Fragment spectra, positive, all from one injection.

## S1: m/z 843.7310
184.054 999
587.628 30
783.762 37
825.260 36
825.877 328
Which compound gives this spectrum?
Best ion formula, uncertain: C49H100N2O6P+. A better scan would help confirm this. Elutes at 25.2 min.

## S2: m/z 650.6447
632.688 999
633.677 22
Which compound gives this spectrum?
The ion is C42H84NO3+. A better scan would help confirm this. Much of the strong signal is not assigned to this ion. Elutes at 25.3 min.

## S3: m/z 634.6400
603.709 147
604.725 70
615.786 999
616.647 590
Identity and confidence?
Best ion formula, uncertain: C42H82NO2+. What was isolated is the M+2 isotope of that ion. Elutes at 25.4 min.

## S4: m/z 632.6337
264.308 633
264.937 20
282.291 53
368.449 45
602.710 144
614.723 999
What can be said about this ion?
Reads as inorganic or metal-containing ion. Elutes at 25.4 min.

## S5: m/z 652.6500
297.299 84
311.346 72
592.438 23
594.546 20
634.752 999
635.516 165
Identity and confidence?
Best ion formula, uncertain: C42H84NO3+. What was isolated is the M+2 isotope of that ion. Elutes at 25.4 min.

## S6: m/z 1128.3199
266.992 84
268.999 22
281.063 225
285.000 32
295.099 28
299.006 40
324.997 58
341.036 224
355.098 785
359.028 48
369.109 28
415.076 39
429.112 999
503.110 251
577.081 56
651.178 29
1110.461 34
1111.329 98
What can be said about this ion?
Reads as siloxane background ion. A better scan would help confirm this. Elutes at 25.5 min.

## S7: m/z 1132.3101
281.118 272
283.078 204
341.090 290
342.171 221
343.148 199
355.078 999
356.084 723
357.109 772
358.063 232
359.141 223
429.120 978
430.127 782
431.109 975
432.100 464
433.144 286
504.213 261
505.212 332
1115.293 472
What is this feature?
Reads as siloxane background ion. A better scan would help confirm this. Elutes at 25.5 min.

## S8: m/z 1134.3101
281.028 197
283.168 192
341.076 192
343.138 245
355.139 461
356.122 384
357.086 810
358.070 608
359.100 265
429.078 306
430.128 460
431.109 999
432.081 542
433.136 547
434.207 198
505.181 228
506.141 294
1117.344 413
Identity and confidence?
Reads as siloxane background ion. A better scan would help confirm this. Elutes at 25.6 min.

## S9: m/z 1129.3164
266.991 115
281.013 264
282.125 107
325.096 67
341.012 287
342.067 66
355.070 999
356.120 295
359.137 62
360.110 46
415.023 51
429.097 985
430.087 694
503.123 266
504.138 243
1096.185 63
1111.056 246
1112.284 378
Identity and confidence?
Reads as siloxane background ion. A better scan would help confirm this. Elutes at 25.7 min.

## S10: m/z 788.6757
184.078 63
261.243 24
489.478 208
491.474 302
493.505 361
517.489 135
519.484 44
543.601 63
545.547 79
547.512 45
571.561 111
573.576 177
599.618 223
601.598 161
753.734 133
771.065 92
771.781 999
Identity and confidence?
The ion is C49H90NO6+. A better scan would help confirm this. Elutes at 25.7 min.

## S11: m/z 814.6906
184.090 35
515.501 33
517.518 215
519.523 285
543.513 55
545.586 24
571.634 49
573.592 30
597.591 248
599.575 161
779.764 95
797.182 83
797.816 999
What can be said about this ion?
Best ion formula, uncertain: C51H92NO6+. A better scan would help confirm this. Much of the strong signal is not assigned to this ion. Elutes at 25.8 min.

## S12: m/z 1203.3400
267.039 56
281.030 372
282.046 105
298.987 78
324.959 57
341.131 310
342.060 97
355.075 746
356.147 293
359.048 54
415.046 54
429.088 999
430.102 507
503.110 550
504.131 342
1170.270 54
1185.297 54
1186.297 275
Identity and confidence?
Reads as siloxane background ion. A better scan would help confirm this. Elutes at 25.9 min.

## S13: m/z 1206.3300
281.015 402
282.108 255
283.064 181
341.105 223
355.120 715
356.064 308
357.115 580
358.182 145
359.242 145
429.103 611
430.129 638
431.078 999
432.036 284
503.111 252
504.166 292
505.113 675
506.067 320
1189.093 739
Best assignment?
Reads as siloxane background ion. A better scan would help confirm this. Elutes at 25.9 min.

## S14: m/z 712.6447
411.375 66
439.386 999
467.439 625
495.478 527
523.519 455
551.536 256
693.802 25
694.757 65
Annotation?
Best ion formula, uncertain: C43H86NO6+. Elutes at 26.1 min.

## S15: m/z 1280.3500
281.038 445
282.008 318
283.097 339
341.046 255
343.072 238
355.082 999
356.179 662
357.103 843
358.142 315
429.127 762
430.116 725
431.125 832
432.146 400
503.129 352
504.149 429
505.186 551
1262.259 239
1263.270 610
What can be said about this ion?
Reads as siloxane background ion. A better scan would help confirm this. Elutes at 26.2 min.

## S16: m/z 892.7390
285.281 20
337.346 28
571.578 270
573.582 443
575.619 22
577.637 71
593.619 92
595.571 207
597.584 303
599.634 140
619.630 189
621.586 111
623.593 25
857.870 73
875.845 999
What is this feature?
Best ion formula, uncertain: C57H98NO6+. A better scan would help confirm this. Elutes at 26.2 min.

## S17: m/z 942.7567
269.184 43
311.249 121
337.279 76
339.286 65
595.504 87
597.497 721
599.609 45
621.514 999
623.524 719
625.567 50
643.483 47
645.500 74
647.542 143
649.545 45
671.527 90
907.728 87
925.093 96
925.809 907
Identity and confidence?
Best ion formula, uncertain: C61H100NO6+. Likely class: Glycerolipids. A better scan would help confirm this. Elutes at 26.3 min.
Peak formulas, by exact mass: 621.514 C41H67NO3+•; 623.524 C38H71O6+; 647.542 C44H71O3+

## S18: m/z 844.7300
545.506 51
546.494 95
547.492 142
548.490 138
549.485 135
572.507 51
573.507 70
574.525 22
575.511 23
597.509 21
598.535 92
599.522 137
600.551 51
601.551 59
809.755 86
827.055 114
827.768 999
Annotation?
The ion is C53H96NO6+. What was isolated is the M+2 isotope of that ion. Elutes at 26.4 min.

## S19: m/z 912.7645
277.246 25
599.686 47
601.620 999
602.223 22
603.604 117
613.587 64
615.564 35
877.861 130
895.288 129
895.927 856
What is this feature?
Best ion formula, uncertain: C57H102NO7+. A better scan would help confirm this. Elutes at 26.4 min.

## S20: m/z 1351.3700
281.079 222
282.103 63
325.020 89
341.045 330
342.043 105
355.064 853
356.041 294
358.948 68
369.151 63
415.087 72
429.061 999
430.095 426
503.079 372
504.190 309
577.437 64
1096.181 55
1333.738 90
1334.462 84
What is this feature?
Reads as siloxane background ion. A better scan would help confirm this. Elutes at 26.5 min.

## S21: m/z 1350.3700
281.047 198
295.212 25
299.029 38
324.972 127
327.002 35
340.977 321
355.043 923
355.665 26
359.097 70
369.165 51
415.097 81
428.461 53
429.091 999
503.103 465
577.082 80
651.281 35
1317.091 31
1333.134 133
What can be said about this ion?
Reads as siloxane background ion. A better scan would help confirm this. Elutes at 26.5 min.

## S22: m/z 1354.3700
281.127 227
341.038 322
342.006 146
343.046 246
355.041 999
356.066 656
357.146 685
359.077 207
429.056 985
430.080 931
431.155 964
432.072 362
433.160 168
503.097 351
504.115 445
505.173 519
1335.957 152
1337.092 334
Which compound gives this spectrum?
Reads as siloxane background ion. A better scan would help confirm this. Elutes at 26.5 min.

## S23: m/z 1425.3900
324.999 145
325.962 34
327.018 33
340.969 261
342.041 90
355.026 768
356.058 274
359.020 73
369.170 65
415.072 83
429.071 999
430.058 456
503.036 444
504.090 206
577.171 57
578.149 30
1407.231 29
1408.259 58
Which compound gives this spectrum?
Reads as siloxane background ion. A better scan would help confirm this. Elutes at 26.7 min.

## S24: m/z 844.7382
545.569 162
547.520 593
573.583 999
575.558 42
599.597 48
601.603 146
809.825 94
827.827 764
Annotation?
Best ion formula, uncertain: C53H98NO6+. Elutes at 26.8 min.

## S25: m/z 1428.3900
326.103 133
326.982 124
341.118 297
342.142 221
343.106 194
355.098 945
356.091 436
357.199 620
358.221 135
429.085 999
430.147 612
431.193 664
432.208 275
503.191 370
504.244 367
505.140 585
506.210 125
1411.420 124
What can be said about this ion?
Reads as siloxane background ion. A better scan would help confirm this. Elutes at 26.8 min.

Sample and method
MS platform: LTQ Velos ETD
Study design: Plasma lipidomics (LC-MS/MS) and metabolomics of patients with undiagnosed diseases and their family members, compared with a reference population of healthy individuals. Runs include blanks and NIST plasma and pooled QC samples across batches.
Method: LC-MS/MS lipidomics, positive mode
Run type: pooled QC
Title: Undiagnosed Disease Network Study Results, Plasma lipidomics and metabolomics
